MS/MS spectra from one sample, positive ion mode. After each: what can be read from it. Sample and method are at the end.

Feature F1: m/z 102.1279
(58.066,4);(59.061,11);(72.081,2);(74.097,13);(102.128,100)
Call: Fragment formulas: 74.097 C4H12N+, 72.081 C4H10N+, 58.066 C3H8N+. Likely Triethylamine, CCN(CC)CC (C6H15N, [M+H]+). Likely class: Organonitrogen compounds. Elutes at 7.9 min.
Structure candidates for C6H15N [M+H]+, most likely first: 0.72 Triethylamine, CCN(CC)CC; 0.28 something else

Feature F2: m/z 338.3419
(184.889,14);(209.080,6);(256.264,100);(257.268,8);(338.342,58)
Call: Tentatively N-cyclohexylhexadecanamide, CCCCCCCCCCCCCCCC(=O)NC1CCCCC1 or a related isomer (C22H43NO, [M+H]+). Elutes at 7.9 min.
Structure candidates for C22H43NO [M+H]+, most likely first: 0.60 N-cyclohexylhexadecanamide, CCCCCCCCCCCCCCCC(=O)NC1CCCCC1; 0.40 something else

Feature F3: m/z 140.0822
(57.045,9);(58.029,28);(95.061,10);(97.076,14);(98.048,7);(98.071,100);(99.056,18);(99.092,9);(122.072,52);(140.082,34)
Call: Main product ions: 122.072 C6H8N3+, 98.071 C4H8N3+, 58.029 C2H4NO+. Ion C6H10N3O+, likely [M+H]+ of C6H9N3O; structure open. Elutes at 8.0 min.

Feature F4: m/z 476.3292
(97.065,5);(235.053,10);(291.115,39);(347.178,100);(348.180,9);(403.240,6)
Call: Fragment formulas: 403.240 C24H36O3P+, 347.178 C20H28O3P+, 291.115 C16H20O3P+, 235.053 C12H12O3P+. [M+NH4]+ of C28H43O3P; best candidate, uncertain: bis(2,4-ditert-butylphenyl) hydrogen phosphite, CC(C)(C)c1ccc(OP(O)Oc2ccc(C(C)(C)C)cc2C(C)(C)C)c(C(C)(C)C)c1. Elutes at 8.1 min.
Structure candidates for C28H43O3P [M+NH4]+, most likely first: 0.56 bis(2,4-ditert-butylphenyl) hydrogen phosphite, CC(C)(C)c1ccc(OP(O)Oc2ccc(C(C)(C)C)cc2C(C)(C)C)c(C(C)(C)C)c1; 0.44 something else

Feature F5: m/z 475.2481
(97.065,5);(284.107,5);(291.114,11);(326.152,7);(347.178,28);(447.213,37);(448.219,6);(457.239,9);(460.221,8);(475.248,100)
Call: Precursor loses H2O to 457.239. Fragments with one fitting formula: 97.065 C6H9O+. Elutes at 8.1 min.

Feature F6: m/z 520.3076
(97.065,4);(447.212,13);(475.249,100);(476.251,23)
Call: Tentative formulas, best first: C32H42NO5+ (score 0.17, explains 46%). Elutes at 8.1 min.

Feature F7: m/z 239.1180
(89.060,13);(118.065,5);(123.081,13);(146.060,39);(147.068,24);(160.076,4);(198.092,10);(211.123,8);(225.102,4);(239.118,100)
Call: Ion C15H15N2O+, likely [M+H]+ of C15H14N2O; structure open. A better scan would help confirm this. Elutes at 8.1 min.
Structure candidates for C15H14N2O [M+H]+, most likely first: 0.09 1-methyl-3-(pyridin-4-ylmethyl)-3H-indol-2-one, CN1C(=O)C(Cc2ccncc2)c2ccccc21; 0.03 1-methyl-3-(pyridin-3-ylmethyl)-3H-indol-2-one, CN1C(=O)C(Cc2cccnc2)c2ccccc21; 0.88 something else

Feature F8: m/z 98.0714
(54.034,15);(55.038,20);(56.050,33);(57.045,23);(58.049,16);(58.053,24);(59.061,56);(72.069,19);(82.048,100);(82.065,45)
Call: Peaks explained: 59.061 C2H7N2+, 56.050 C3H6N+. Composition C4H8N3+; not identified further. Much of the strong signal is not assigned to this ion. Elutes at 8.2 min.

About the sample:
Sample origin: Homo sapiens
MS platform: Q Exactive
Study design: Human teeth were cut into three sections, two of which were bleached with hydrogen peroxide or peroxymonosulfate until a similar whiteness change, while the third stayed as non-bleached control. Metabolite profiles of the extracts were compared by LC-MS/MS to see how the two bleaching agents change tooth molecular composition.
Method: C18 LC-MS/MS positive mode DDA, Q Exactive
Material: tooth crown (enamel and dentin)
Treatment: peroxymonosulfate bleaching
Dataset: phase 3 300 human teeth samples
MassIVE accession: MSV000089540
